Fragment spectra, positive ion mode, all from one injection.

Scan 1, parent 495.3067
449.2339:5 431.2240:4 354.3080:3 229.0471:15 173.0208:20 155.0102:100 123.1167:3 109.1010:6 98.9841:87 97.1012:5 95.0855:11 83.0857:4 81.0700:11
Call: Ion C24H48O8P+, likely [M+H]+ of C24H47O8P; structure open. Likely class: Glycerophospholipids. Confidence 0.98. RT 7.8 min.
Peak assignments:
  81.0700 C6H9+
  83.0857 C6H11+
  95.0855 C7H11+
  97.1012 C7H13+
  98.9841 H4O4P+
  109.1010 C8H13+
  155.0102 C3H8O5P+
  173.0208 C3H10O6P+
  229.0471 C6H14O7P+

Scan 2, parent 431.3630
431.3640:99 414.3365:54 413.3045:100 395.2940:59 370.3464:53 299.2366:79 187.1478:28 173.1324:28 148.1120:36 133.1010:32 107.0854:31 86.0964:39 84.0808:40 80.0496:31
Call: Losses from the precursor: NH3 to 414.3365. By mass alone: 173.1324 C13H17+, 148.1120 C10H14N+, 107.0854 C8H11+, 86.0964 C5H12N+, 84.0808 C5H10N+, 80.0496 C5H6N+. Commonly read as 86.0964 (leucine or isoleucine immonium), 84.0808 (lysine or pipecolate immonium), though other structures fit. No formula scored well. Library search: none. RT 7.8 min.

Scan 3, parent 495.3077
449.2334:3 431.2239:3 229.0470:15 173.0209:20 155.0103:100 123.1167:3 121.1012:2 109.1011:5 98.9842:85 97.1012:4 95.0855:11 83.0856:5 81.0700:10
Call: Ion C24H48O8P+, likely [M+H]+ of C24H47O8P; structure open. Likely class: Glycerophospholipids. Confidence 0.99. RT 7.8 min.
Peak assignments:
  81.0700 C6H9+
  83.0856 C6H11+
  95.0855 C7H11+
  97.1012 C7H13+
  98.9842 H4O4P+
  109.1011 C8H13+
  155.0103 C3H8O5P+
  173.0209 C3H10O6P+
  229.0470 C6H14O7P+

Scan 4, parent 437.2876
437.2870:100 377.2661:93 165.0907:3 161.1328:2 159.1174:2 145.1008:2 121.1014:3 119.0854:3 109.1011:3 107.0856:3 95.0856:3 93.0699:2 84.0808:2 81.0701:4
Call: Ion formula probably C23H42NaO6+. Confidence 0.65. RT 7.8 min.
Peak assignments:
  81.0701 C6H9+
  377.2661 C21H38NaO4+
  437.2870 C23H42NaO6+ (precursor)

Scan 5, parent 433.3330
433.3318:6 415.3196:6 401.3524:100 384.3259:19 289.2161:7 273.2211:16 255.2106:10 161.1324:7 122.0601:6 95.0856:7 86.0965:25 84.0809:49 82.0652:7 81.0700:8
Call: By mass alone: 161.1324 C12H17+, 122.0601 C7H8NO+, 95.0856 C7H11+, 86.0965 C5H12N+, 84.0809 C5H10N+, 82.0652 C5H8N+, 81.0700 C6H9+. Commonly read as 86.0965 (leucine or isoleucine immonium), 84.0809 (lysine or pipecolate immonium), though other structures fit. No formula scored well. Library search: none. RT 7.9 min.

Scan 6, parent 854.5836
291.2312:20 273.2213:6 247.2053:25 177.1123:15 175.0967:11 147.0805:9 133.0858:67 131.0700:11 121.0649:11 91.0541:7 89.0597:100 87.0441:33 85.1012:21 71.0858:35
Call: [M+NH4]+ of C43H80O15; a weak lead is CCCCCCCCCc1ccc(OCCOCCOCCOCCOCCOCCOCCOCCOCCOCCOCCOCCOCCOCCO)cc1 or something close to it. Likely class: Phenol ethers. Confidence 0.52. RT 7.9 min.
Candidates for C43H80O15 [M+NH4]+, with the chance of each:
  0.17 CCCCCCCCCc1ccc(OCCOCCOCCOCCOCCOCCOCCOCCOCCOCCOCCOCCOCCOCCO)cc1
  0.06 CCC(C)CCC(CC)c1ccc(OCCOCCOCCOCCOCCOCCOCCOCCOCCOCCOCCOCCOCCOCCO)cc1
  0.04 CCCCCCC(C)(C)c1ccc(OCCOCCOCCOCCOCCOCCOCCOCCOCCOCCOCCOCCOCCOCCO)cc1
  0.73 not listed
Peak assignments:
  71.0858 C5H11+
  85.1012 C6H13+
  87.0441 C4H7O2+
  89.0597 C4H9O2+
  91.0541 C7H7+
  121.0649 C8H9O+
  131.0700 C6H11O3+
  147.0805 C10H11O+
  175.0967 C8H15O4+
  177.1123 C8H17O4+
  247.2053 C17H27O+
  273.2213 C19H29O+
  291.2312 C19H31O2+

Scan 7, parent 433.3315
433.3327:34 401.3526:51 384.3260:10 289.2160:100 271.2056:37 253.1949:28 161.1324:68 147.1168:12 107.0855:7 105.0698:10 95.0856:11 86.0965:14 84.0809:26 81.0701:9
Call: By mass alone: 161.1324 C12H17+, 147.1168 C11H15+, 107.0855 C8H11+, 105.0698 C8H9+, 95.0856 C7H11+, 86.0965 C5H12N+, 84.0809 C5H10N+, 81.0701 C6H9+. Commonly read as 84.0809 (lysine or pipecolate immonium), though other structures fit. No formula scored well. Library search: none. RT 7.9 min.

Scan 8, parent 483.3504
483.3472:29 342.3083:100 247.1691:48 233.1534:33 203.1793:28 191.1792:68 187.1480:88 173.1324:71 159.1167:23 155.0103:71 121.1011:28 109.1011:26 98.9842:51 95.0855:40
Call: By mass alone: 173.1324 C13H17+, 159.1167 C12H15+, 109.1011 C8H13+, 95.0855 C7H11+. No formula scored well. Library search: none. RT 8.0 min.

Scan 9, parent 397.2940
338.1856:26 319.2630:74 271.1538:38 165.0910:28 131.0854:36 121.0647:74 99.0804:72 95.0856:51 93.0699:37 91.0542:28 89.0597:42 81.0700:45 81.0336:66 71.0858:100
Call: Candidate ion formulas, none certain: C23H41O5+ 0.50. Top candidate: [M+H]+ of C23H40O5. Under C23H41O5+: fragment formulas: 319.2630 C21H35O2+, 271.1538 C14H23O5+, 165.0910 C10H13O2+, 131.0854 C10H11+, 121.0647 C8H9O+, 99.0804 C6H11O+, 95.0856 C7H11+, 93.0699 C7H9+, 91.0542 C7H7+, 81.0700 C6H9+, 81.0336 C5H5O+, 71.0858 C5H11+. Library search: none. RT 8.2 min.

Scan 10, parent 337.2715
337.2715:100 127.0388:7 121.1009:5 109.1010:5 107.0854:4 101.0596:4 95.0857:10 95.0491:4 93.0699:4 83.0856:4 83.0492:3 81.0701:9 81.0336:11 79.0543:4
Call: Ion C19H38NaO3+, likely [M+Na]+ of C19H38O3; structure open. Likely class: Fatty Acyls. Another ion of the same compound would help confirm this. Confidence 0.82. RT 8.3 min.
Peak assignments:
  79.0543 C6H7+
  81.0336 C5H5O+
  81.0701 C6H9+
  83.0492 C5H7O+
  83.0856 C6H11+
  93.0699 C7H9+
  95.0491 C6H7O+
  95.0857 C7H11+
  101.0596 C5H9O2+
  107.0854 C8H11+
  109.1010 C8H13+
  337.2715 C19H38NaO3+ (precursor)

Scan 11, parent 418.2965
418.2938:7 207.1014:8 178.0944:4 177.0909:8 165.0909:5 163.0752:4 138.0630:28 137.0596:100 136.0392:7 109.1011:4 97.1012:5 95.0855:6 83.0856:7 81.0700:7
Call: Candidate ion formulas, none certain: C25H40NO4+ 0.63. Under C25H40NO4+: main product ions: 207.1014 C12H15O3+, 177.0909 C11H13O2+, 165.0909 C10H13O2+, 163.0752 C10H11O2+, 137.0596 C8H9O2+, 136.0392 C7H6NO2+, 97.1012 C7H13+, 95.0855 C7H11+, 83.0856 C6H11+, 81.0700 C6H9+. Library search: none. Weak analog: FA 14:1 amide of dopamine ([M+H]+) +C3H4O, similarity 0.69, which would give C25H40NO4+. RT 8.4 min.

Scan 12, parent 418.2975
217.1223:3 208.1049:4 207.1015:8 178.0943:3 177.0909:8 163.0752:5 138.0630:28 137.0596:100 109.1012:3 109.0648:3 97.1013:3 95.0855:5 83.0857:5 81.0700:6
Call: By mass alone: 83.0857 C6H11+, 81.0700 C6H9+. Candidate ion formulas, none certain: C22H44NO4S+ 0.23. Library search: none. RT 8.4 min.

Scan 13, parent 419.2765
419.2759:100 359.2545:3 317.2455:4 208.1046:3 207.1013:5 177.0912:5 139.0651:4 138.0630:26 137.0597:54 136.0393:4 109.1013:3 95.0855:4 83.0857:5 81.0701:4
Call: By mass alone: 137.0597 C8H9O2+, 109.1013 C8H13+, 95.0855 C7H11+, 83.0857 C6H11+, 81.0701 C6H9+. No formula scored well. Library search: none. RT 8.4 min.

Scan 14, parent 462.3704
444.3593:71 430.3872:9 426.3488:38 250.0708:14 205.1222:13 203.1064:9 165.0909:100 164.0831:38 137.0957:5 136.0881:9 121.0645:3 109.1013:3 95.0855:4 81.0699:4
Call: Losses from the precursor: H2O to 444.3593, 2 H2O to 426.3488. Candidate ion formulas, none certain: C25H53NO4P+ 0.60; C27H48N3O3+ 0.37. Top candidate: [M+H]+ of C25H52NO4P. Under C25H53NO4P+: fragment formulas: 444.3593 C25H51NO3P+, 137.0957 C9H13O+. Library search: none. RT 8.5 min.

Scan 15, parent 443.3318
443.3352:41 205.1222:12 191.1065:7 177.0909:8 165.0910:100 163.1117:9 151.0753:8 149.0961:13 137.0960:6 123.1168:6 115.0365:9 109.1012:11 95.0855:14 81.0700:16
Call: By mass alone: 163.1117 C11H15O+, 149.0961 C10H13O+, 137.0960 C9H13O+, 109.1012 C8H13+, 95.0855 C7H11+, 81.0700 C6H9+. No formula scored well. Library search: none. RT 8.6 min.

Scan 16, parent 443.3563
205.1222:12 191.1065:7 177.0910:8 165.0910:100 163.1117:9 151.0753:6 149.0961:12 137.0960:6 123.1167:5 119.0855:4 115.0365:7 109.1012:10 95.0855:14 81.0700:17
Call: By mass alone: 165.0910 C10H13O2+, 163.1117 C11H15O+, 149.0961 C10H13O+, 137.0960 C9H13O+, 109.1012 C8H13+, 95.0855 C7H11+, 81.0700 C6H9+. Candidate ion formulas, none certain: C26H51O3S+ 0.19. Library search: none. RT 8.6 min.

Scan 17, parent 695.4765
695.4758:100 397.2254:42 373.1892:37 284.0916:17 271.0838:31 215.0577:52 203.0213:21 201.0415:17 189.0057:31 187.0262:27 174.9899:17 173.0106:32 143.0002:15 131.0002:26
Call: Candidate ion formulas, none certain: C38H68N2O7P+ 0.11. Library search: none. RT 8.8 min.

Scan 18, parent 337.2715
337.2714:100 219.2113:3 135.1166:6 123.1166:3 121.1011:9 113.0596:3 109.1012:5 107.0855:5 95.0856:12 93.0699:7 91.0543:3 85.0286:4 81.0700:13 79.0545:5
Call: By mass alone: 113.0596 C6H9O2+, 109.1012 C8H13+, 107.0855 C8H11+, 95.0856 C7H11+, 93.0699 C7H9+, 91.0543 C7H7+, 85.0286 C4H5O2+, 81.0700 C6H9+, 79.0545 C6H7+. Commonly read as 91.0543 (benzyl or tropylium), though other structures fit. Candidate ion formulas, none certain: C19H38NaO3+ 0.19. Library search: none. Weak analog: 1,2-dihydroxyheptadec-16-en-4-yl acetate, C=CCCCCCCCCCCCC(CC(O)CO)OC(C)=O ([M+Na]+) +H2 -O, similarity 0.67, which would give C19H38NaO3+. RT 8.8 min.

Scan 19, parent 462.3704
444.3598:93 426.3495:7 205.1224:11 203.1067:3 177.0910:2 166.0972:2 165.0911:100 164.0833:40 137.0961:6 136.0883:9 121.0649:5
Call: Losses from the precursor: H2O to 444.3598. Candidate ion formulas, none certain: C25H53NO4P+ 0.81; C26H53ClNO3+ 0.09. Top candidate: [M+H]+ of C25H52NO4P. Under C25H53NO4P+: main product ions: 444.3598 C25H51NO3P+, 137.0961 C9H13O+, 121.0649 C8H9O+. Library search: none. RT 8.8 min.

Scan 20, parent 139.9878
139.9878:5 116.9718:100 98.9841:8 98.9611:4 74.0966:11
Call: Reads as inorganic or metal-containing ion. Confidence 0.80. RT 8.8 min.

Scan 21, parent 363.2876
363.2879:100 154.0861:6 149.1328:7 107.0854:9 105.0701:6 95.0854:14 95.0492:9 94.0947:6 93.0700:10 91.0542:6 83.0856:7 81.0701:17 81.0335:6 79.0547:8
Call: Ion C21H40NaO3+, likely [M+Na]+ of C21H40O3; structure open. Another ion of the same compound would help confirm this. Confidence 0.72. RT 9.0 min.
Peak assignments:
  79.0547 C6H7+
  81.0335 C5H5O+
  81.0701 C6H9+
  83.0856 C6H11+
  91.0542 C7H7+
  93.0700 C7H9+
  95.0492 C6H7O+
  95.0854 C7H11+
  105.0701 C8H9+
  107.0854 C8H11+
  149.1328 C11H17+
  363.2879 C21H40NaO3+ (precursor)

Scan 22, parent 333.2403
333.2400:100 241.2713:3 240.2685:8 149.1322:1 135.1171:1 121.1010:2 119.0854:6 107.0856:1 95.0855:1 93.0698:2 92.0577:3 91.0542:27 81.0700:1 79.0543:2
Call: A weak lead: FA 19:2;O, C19H34O3, [M+Na]+. Confidence 0.59. RT 9.0 min.
Peak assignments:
  79.0543 C6H7+
  81.0700 C6H9+
  91.0542 C7H7+
  93.0698 C7H9+
  95.0855 C7H11+
  119.0854 C9H11+
  333.2400 C19H34NaO3+ (precursor)

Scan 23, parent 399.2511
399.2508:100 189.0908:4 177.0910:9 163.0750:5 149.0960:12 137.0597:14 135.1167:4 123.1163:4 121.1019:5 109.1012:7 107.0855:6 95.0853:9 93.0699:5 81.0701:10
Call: By mass alone: 149.0960 C10H13O+, 137.0597 C8H9O2+, 109.1012 C8H13+, 107.0855 C8H11+, 95.0853 C7H11+, 93.0699 C7H9+, 81.0701 C6H9+. Candidate ion formulas, none certain: C18H40O7P+ 0.48. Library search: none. RT 9.0 min.

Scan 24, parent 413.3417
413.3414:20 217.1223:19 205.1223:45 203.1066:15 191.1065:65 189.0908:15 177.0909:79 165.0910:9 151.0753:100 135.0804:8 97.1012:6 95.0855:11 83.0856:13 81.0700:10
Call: Ion formula C28H45O2+; adduct and structure open. Likely class: Prenol lipids. This scan alone may not settle the call. Confidence 0.95. RT 9.1 min.
Peak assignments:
  81.0700 C6H9+
  83.0856 C6H11+
  95.0855 C7H11+
  97.1012 C7H13+
  135.0804 C9H11O+
  151.0753 C9H11O2+
  165.0910 C10H13O2+
  177.0909 C11H13O2+
  189.0908 C12H13O2+
  191.1065 C12H15O2+
  203.1066 C13H15O2+
  205.1223 C13H17O2+
  217.1223 C14H17O2+
  413.3414 C28H45O2+ (precursor)

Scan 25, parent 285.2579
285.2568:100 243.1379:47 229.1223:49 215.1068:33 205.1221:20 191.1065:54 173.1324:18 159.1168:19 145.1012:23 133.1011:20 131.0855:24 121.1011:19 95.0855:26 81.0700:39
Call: Ion formula C21H33+; adduct and structure open. This scan alone may not settle the call. Confidence 0.98. RT 9.1 min.
Peak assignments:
  81.0700 C6H9+
  95.0855 C7H11+
  131.0855 C10H11+
  145.1012 C11H13+
  159.1168 C12H15+
  173.1324 C13H17+
  285.2568 C21H33+ (precursor)

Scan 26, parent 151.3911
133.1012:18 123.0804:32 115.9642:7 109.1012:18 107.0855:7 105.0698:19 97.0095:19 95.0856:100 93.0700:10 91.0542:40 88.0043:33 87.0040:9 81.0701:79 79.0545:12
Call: No formula scored well. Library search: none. RT 9.1 min.

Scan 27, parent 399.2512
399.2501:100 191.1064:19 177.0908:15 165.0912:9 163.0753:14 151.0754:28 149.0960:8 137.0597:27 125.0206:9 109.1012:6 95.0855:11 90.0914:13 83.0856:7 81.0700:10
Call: By mass alone: 165.0912 C10H13O2+, 151.0754 C9H11O2+, 149.0960 C10H13O+, 137.0597 C8H9O2+, 109.1012 C8H13+, 95.0855 C7H11+, 90.0914 C4H12NO+, 83.0856 C6H11+, 81.0700 C6H9+. No formula scored well. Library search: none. RT 9.3 min.

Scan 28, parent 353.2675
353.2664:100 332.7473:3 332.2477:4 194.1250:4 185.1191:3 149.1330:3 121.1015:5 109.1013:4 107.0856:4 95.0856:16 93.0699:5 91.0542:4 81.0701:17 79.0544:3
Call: By mass alone: 109.1013 C8H13+, 107.0856 C8H11+, 95.0856 C7H11+, 93.0699 C7H9+, 91.0542 C7H7+, 81.0701 C6H9+, 79.0544 C6H7+. Commonly read as 91.0542 (benzyl or tropylium), though other structures fit. No formula scored well. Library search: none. RT 9.3 min.

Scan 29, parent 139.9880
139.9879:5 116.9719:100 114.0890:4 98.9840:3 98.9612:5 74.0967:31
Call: Reads as inorganic or metal-containing ion. Confidence 0.80. RT 9.3 min.

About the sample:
Organisms in the study include: Homo sapiens, Solanum lycopersicum
MS platform: Q Exactive
Preparation in this study: Extraction in 70/30 MeOH/water, Oasis HLB SPE, resuspended with amitriptyline internal standard. UHPLC Kinetex C18 or C18 polar column, water/acetonitrile with formic acid, Q Exactive positive mode, data-dependent MS2.
This injection: group: mixture percent fecal 1_fecal 2_tomato_serum: 100_0_0_0; method: C18 chromatography, positive mode, Q Exactive; material: human fecal extract; extract: 70/30 methanol/water, SPE
Data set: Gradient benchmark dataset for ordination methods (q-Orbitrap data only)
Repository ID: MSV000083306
